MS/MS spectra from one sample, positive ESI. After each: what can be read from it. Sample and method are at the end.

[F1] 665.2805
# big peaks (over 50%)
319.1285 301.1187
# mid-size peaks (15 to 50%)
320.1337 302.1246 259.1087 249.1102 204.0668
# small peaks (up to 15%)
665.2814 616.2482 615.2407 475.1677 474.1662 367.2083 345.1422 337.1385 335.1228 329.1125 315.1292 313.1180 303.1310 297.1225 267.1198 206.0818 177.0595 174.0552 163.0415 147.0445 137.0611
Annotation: Tentative composition C34H41N4O10+. Estimated probability 0.63. RT = 230 s.
Annotated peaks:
  137.0611 C8H9O2+
  147.0445 C9H7O2+
  174.0552 C10H8NO2+
  204.0668 C11H10NO3+
  206.0818 C11H12NO3+
  249.1102 C9H17N2O6+
  259.1087 C14H15N2O3+
  301.1187 C16H17N2O4+
  335.1228 C11H19N4O8+
  665.2814 C34H41N4O10+ precursor

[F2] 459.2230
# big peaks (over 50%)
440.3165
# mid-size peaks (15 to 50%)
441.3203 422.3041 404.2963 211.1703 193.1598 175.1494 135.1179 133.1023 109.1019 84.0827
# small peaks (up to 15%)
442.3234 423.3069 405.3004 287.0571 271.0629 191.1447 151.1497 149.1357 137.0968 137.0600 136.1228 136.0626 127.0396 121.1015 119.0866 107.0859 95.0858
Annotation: Neutral losses: C12H20O10 to 135.1179. Small ions: 151.1497 C11H19+, 135.1179 C10H15+, 133.1023 C10H13+, 121.1015 C9H13+, 119.0866 C9H11+, 109.1019 C8H13+, 107.0859 C8H11+, 95.0858 C7H11+. No confident formula. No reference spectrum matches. RT = 231 s

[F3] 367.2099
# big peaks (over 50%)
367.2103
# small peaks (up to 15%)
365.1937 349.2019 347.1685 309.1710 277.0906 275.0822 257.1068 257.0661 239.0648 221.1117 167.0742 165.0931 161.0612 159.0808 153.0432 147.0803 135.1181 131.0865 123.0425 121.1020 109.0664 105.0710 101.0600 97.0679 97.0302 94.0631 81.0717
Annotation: Tentative composition C18H32NaO6+. RT = 233 s

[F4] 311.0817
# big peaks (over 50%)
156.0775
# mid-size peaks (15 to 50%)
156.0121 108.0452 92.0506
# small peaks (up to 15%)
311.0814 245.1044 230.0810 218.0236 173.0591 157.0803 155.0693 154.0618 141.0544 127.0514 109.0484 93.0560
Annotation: Likely Sulfadimethoxine, COc1cc(NS(=O)(=O)c2ccc(N)cc2)nc(OC)n1 (C12H14N4O4S, [M+H]+). Likely class: Benzene and substituted derivatives. Estimated probability 0.79. RT = 236 s.
Structure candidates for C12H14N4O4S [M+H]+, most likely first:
  Sulfadimethoxine, COc1cc(NS(=O)(=O)c2ccc(N)cc2)nc(OC)n1: 79%
  sulphamoprine, COc1cc(OC)nc(NS(=O)(=O)c2ccc(N)cc2)n1: 9%
  Sulfadoxine, COc1ncnc(NS(=O)(=O)c2ccc(N)cc2)c1OC: 5%
  not listed: 7%
Annotated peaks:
  92.0506 C6H6N+ (piece *c1ccc(N)cc1)
  108.0452 C6H6NO+
  154.0618 C6H8N3O2+ (piece *Nc1cc(OC)nc(OC)n1)
  156.0121 C6H6NO2S+ (piece *S(=O)(=O)c1ccc(N)cc1)
  156.0775 C6H10N3O2+ (piece *Nc1cc(OC)nc(OC)n1)
  218.0236 C6H8N3O4S+ (piece *S(=O)(=O)Nc1cc(OC)nc(OC)n1)
  245.1044 C12H13N4O2+ loss of H2O2S
  311.0814 C12H15N4O4S+ precursor

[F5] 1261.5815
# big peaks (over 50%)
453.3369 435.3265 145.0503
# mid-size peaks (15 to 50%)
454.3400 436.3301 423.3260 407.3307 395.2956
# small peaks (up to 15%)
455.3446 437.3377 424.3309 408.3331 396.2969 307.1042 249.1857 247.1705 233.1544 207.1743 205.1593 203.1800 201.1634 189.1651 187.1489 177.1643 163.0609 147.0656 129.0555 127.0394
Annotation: [M+H-2H2O]+ of C60H96O30; a weak lead is Ladyginoside D, CC1(C)CCC2(C(=O)OC3OC(COC4OC(CO)C(OC5OC(CO)C(O)C(O)C5O)C(O)C4O)C(O)C(O)C3O)CCC3(C)C(=CCC4C5(C)CCC(OC6OC(C(=O)O)C(OC7OC(CO)C(O)C(O)C7O)C(O)C6O)C(C)(CO)C5CCC43C)C2C1 or something close to it. Estimated probability 0.50. RT = 256 s.
Annotated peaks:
  127.0394 C6H7O3+
  129.0555 C6H9O3+
  145.0503 C6H9O4+
  147.0656 C6H11O4+
  163.0609 C6H11O5+
  177.1643 C13H21+
  187.1489 C14H19+
  189.1651 C14H21+
  203.1800 C15H23+
  205.1593 C14H21O+
  207.1743 C14H23O+
  233.1544 C15H21O2+
  247.1705 C16H23O2+
  249.1857 C16H25O2+
  307.1042 C12H19O9+
  395.2956 C27H39O2+
  407.3307 C29H43O+
  423.3260 C29H43O2+
  435.3265 C30H43O2+
  453.3369 C30H45O3+

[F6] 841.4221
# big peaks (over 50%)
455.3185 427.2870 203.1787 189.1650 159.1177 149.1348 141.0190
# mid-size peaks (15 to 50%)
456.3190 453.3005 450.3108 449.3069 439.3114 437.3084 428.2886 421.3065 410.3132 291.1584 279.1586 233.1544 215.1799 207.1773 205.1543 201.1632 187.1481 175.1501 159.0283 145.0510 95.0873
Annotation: C42H65O17+; most likely C42H64O17 as [M+H]+. No structure assigned. This scan alone may not settle the call. Estimated probability 0.87. RT = 260 s.
Annotated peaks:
  141.0190 C6H5O4+
  145.0510 C6H9O4+
  159.1177 C12H15+
  175.1501 C13H19+
  187.1481 C14H19+
  189.1650 C14H21+
  215.1799 C16H23+
  233.1544 C15H21O2+
  427.2870 C27H39O4+
  437.3084 C29H41O3+
  449.3069 C30H41O3+
  453.3005 C29H41O4+
  455.3185 C29H43O4+

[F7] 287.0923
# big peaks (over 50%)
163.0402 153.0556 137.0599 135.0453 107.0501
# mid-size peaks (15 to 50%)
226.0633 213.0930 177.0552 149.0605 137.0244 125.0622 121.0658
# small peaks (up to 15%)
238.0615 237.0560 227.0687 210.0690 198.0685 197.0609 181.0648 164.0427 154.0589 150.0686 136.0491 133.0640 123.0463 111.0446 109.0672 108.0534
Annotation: [M+H]+ of C16H14O5; a weak lead is Vestitone, COc1ccc(C2COc3cc(O)ccc3C2=O)c(O)c1 or something close to it. Estimated probability 0.51. RT = 261 s.
Structure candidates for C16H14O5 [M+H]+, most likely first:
  Vestitone, COc1ccc(C2COc3cc(O)ccc3C2=O)c(O)c1: 41%
  6alpha-Hydroxymedicarpin, COc1ccc2c(c1)OC1c3ccc(O)cc3OCC21O: 6%
  not listed: 53%
Annotated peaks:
  107.0501 C7H7O+
  111.0446 C6H7O2+
  121.0658 C8H9O+
  135.0453 C8H7O2+
  137.0244 C7H5O3+
  137.0599 C8H9O2+
  149.0605 C9H9O2+
  150.0686 C9H10O2+•
  153.0556 C8H9O3+
  163.0402 C9H7O3+
  177.0552 C10H9O3+
  181.0648 C13H9O+
  197.0609 C13H9O2+ loss of C3H6O3
  213.0930 C14H13O2+ loss of C2H2O3
  226.0633 C14H10O3+•
  237.0560 C15H9O3+ loss of CH6O2

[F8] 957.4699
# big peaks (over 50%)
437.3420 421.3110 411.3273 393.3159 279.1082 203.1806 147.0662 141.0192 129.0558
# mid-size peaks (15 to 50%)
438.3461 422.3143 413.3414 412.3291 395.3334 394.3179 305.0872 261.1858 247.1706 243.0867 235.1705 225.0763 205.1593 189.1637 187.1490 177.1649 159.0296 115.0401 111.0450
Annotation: Tentative composition C47H73O20+. Estimated probability 0.76. RT = 274 s.
Annotated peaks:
  111.0450 C6H7O2+
  115.0401 C5H7O3+
  129.0558 C6H9O3+
  141.0192 C6H5O4+
  147.0662 C6H11O4+
  159.0296 C6H7O5+
  177.1649 C13H21+
  187.1490 C14H19+
  203.1806 C15H23+
  205.1593 C14H21O+
  225.0763 C11H13O5+
  235.1705 C15H23O2+
  243.0867 C11H15O6+
  247.1706 C16H23O2+
  261.1858 C17H25O2+
  279.1082 C11H19O8+
  305.0872 C12H17O9+
  393.3159 C28H41O+
  395.3334 C28H43O+
  411.3273 C28H43O2+
  413.3414 C28H45O2+
  421.3110 C29H41O2+
  437.3420 C30H45O2+

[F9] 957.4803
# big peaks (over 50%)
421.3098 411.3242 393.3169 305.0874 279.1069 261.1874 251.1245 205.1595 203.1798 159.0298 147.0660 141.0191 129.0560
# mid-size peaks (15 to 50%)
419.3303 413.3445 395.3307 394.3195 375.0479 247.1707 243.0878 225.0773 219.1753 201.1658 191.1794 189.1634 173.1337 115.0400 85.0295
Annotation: Small ions: 173.1337 C13H17+, 129.0560 C6H9O3+, 115.0400 C5H7O3+, 85.0295 C4H5O2+. No confident formula. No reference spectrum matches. RT = 275 s

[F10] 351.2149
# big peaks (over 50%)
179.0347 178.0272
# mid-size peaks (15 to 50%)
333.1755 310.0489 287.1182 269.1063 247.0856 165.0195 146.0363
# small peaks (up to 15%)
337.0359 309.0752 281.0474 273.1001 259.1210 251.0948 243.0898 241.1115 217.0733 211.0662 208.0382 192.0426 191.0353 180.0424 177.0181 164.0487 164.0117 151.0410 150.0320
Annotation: No confident formula. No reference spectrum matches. RT = 282 s

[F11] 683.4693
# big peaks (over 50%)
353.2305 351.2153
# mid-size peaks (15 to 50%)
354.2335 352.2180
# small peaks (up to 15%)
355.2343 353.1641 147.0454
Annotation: Tentative composition C36H68NaO10+. Estimated probability 0.52. RT = 284 s.
Annotated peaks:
  147.0454 C9H7O2+
  351.2153 C18H32NaO5+

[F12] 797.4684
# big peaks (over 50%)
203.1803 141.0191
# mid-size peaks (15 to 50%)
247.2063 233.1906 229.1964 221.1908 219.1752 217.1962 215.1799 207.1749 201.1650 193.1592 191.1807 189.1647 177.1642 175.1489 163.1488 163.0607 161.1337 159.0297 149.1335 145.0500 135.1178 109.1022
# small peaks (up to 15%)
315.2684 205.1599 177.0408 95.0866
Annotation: [M+H]+ of C42H68O14; a weak lead is Soyasaponin III, CC1(C)CC(O)C2(C)CCC3(C)C(=CCC4C5(C)CCC(OC6OC(C(=O)O)C(O)C(O)C6OC6OC(CO)C(O)C(O)C6O)C(C)(CO)C5CCC43C)C2C1 or something close to it. Estimated probability 0.52. RT = 325 s.
Structure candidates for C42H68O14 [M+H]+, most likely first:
  Soyasaponin III, CC1(C)CC(O)C2(C)CCC3(C)C(=CCC4C5(C)CCC(OC6OC(C(=O)O)C(O)C(O)C6OC6OC(CO)C(O)C(O)C6O)C(C)(CO)C5CCC43C)C2C1: 28%
  not listed: 72%
Annotated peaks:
  95.0866 C7H11+
  109.1022 C8H13+
  135.1178 C10H15+
  141.0191 C6H5O4+
  145.0500 C6H9O4+
  149.1335 C11H17+
  159.0297 C6H7O5+
  161.1337 C12H17+
  163.0607 C6H11O5+
  163.1488 C12H19+
  175.1489 C13H19+
  177.0408 C6H9O6+
  177.1642 C13H21+
  189.1647 C14H21+
  191.1807 C14H23+
  193.1592 C13H21O+
  201.1650 C15H21+
  203.1803 C15H23+
  205.1599 C14H21O+
  207.1749 C14H23O+
  215.1799 C16H23+
  217.1962 C16H25+
  219.1752 C15H23O+
  221.1908 C15H25O+
  229.1964 C17H25+
  233.1906 C16H25O+
  247.2063 C17H27O+
  315.2684 C22H35O+

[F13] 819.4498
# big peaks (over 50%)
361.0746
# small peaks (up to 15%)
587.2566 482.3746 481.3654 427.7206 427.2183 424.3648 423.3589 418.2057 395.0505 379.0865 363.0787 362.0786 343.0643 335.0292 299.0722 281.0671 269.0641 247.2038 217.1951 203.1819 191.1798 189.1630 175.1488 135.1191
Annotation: [M+Na]+ of C42H68O14; a weak lead is Soyasaponin III, CC1(C)CC(O)C2(C)CCC3(C)C(=CCC4C5(C)CCC(OC6OC(C(=O)O)C(O)C(O)C6OC6OC(CO)C(O)C(O)C6O)C(C)(CO)C5CCC43C)C2C1 or something close to it. Likely class: Prenol lipids. Estimated probability 0.54. RT = 326 s.
Structure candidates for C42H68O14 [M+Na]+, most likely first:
  Soyasaponin III, CC1(C)CC(O)C2(C)CCC3(C)C(=CCC4C5(C)CCC(OC6OC(C(=O)O)C(O)C(O)C6OC6OC(CO)C(O)C(O)C6O)C(C)(CO)C5CCC43C)C2C1: 54%
  CC1(C)CC2C3=CCC4C5(C)CCC(OC6OC(C(=O)O)C(O)C(O)C6OC6OC(CO)C(O)C(O)C6O)C(C)(CO)C5CCC4(C)C3(C)CCC2(C)CC1O: 6%
  CC1(C)CCC2(CO)C(O)CC3(C)C(=CCC4C5(C)CCC(OC6OC(C(=O)O)C(O)C(O)C6OC6OC(CO)C(O)C(O)C6O)C(C)(C)C5CCC43C)C2C1: 6%
  not listed: 34%
Annotated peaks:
  269.0641 C10H14NaO7+
  299.0722 C20H11O3+
  343.0643 C12H16NaO10+
  427.2183 C18H35O11+
  481.3654 C30H50NaO3+

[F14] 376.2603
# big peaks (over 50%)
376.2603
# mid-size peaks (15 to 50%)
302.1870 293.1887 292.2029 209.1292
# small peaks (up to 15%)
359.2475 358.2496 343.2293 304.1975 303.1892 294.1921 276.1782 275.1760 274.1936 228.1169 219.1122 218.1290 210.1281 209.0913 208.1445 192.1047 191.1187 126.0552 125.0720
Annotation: Likely CC(C)(C)C(=O)Nc1cc(NC(=O)C(C)(C)C)cc(NC(=O)C(C)(C)C)c1 (C21H33N3O3, [M+H]+). Likely class: Benzene and substituted derivatives. Estimated probability 0.70. RT = 332 s.
Structure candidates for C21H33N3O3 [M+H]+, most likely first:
  CC(C)(C)C(=O)Nc1cc(NC(=O)C(C)(C)C)cc(NC(=O)C(C)(C)C)c1: 70%
  not listed: 30%
Annotated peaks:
  125.0720 C6H9N2O+
  126.0552 C6H8NO2+
  191.1187 C11H15N2O+
  208.1445 C11H18N3O+
  209.1292 C11H17N2O2+
  218.1290 C12H16N3O+
  274.1936 C16H24N3O+
  275.1760 C16H23N2O2+ (piece *c1cc(NC(=O)C(C)(C)C)cc(NC(=O)C(C)(C)C)c1)
  292.2029 C16H26N3O2+ (piece *Nc1cc(NC(=O)C(C)(C)C)cc(NC(=O)C(C)(C)C)c1)
  293.1887 C16H25N2O3+ loss of C5H9N
  302.1870 C17H24N3O2+ loss of C4H10O
  358.2496 C21H32N3O2+ loss of H2O
  376.2603 C21H34N3O3+ precursor

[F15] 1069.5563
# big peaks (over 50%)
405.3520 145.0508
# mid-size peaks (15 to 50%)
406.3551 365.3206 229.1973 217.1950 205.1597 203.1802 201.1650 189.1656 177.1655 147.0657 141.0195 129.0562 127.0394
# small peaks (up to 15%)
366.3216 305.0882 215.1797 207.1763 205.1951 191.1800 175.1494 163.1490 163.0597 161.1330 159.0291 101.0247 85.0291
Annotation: [M+H]+ of C54H84O21; probably Soyasaponin bg, CC1=C(O)C(=O)CC(OC2CC(C)(C)CC3C4=CCC5C6(C)CCC(OC7OC(C(=O)O)C(O)C(O)C7OC7OC(CO)C(O)C(O)C7OC7OC(C)C(O)C(O)C7O)C(C)(CO)C6CCC5(C)C4(C)CCC23C)O1 or a near isomer. Estimated probability 0.80. RT = 335 s.
Structure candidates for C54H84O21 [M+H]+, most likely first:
  Soyasaponin bg, CC1=C(O)C(=O)CC(OC2CC(C)(C)CC3C4=CCC5C6(C)CCC(OC7OC(C(=O)O)C(O)C(O)C7OC7OC(CO)C(O)C(O)C7OC7OC(C)C(O)C(O)C7O)C(C)(CO)C6CCC5(C)C4(C)CCC23C)O1: 50%
  not listed: 50%
Annotated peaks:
  85.0291 C4H5O2+
  101.0247 C4H5O3+
  127.0394 C6H7O3+
  129.0562 C6H9O3+
  141.0195 C6H5O4+
  145.0508 C6H9O4+
  147.0657 C6H11O4+
  159.0291 C6H7O5+
  161.1330 C12H17+
  163.1490 C12H19+
  175.1494 C13H19+
  177.1655 C13H21+
  189.1656 C14H21+
  191.1800 C14H23+
  201.1650 C15H21+
  203.1802 C15H23+
  205.1597 C14H21O+
  205.1951 C15H25+
  207.1763 C14H23O+
  215.1797 C16H23+
  217.1950 C16H25+
  229.1973 C17H25+
  305.0882 C12H17O9+
  365.3206 C27H41+
  405.3520 C30H45+

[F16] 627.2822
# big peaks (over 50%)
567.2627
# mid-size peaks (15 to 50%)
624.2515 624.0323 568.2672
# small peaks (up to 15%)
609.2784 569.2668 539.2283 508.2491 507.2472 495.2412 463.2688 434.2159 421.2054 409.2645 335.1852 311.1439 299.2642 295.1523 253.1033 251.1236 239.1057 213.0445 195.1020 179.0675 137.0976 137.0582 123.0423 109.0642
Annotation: Tentative composition C35H39N4O7+. This scan alone may not settle the call. RT = 360 s

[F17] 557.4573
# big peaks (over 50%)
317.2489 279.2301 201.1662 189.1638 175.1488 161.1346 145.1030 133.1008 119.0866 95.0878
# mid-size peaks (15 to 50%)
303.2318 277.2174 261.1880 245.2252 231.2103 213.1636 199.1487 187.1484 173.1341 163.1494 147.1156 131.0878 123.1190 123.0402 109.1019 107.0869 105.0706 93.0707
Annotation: Tentative composition C36H61O4+. Estimated probability 0.87. RT = 390 s.
Annotated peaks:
  93.0707 C7H9+
  105.0706 C8H9+
  107.0869 C8H11+
  109.1019 C8H13+
  119.0866 C9H11+
  163.1494 C12H19+
  173.1341 C13H17+
  175.1488 C13H19+
  187.1484 C14H19+
  189.1638 C14H21+
  199.1487 C15H19+
  277.2174 C18H29O2+
  303.2318 C20H31O2+
  317.2489 C21H33O2+

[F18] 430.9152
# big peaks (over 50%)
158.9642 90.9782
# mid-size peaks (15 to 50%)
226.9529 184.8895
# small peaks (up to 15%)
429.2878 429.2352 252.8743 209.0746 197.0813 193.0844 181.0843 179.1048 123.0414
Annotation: Likely salt cluster ion: C6H6O12Na7+. Estimated probability 0.84. RT = 728 s

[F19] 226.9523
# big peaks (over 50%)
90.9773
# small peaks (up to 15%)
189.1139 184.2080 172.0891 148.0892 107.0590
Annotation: Likely salt cluster ion: C3HO4F3Na3+. This scan alone may not settle the call. Estimated probability 0.92. RT = 731 s

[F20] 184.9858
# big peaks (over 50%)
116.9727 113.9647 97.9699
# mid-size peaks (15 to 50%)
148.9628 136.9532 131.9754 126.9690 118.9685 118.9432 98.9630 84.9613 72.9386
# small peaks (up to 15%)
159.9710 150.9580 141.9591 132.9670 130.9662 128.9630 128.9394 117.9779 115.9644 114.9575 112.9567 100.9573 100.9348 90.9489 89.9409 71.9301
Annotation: Likely inorganic or metal-containing ion. Estimated probability 0.80. RT = 736 s

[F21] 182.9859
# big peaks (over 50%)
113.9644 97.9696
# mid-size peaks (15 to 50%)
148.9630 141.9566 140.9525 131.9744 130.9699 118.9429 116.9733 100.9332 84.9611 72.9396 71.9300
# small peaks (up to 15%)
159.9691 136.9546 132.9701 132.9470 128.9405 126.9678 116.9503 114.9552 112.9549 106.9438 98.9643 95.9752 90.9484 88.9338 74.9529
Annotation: Likely inorganic or metal-containing ion. Estimated probability 0.80. RT = 738 s

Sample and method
Organism: Ceratotherium simum simum
MS platform: maXis
Preparation in this study: Fecal extracts from a standard methanol extraction; C18 reversed-phase UHPLC with positive-mode LC-MS/MS on a Bruker maXis Impact.
Study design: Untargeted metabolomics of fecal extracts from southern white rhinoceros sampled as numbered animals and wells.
Material: feces
Extract: methanol
Method: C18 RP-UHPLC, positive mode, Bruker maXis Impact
Project: SD Zoo - TheWilds - Maxis
Repository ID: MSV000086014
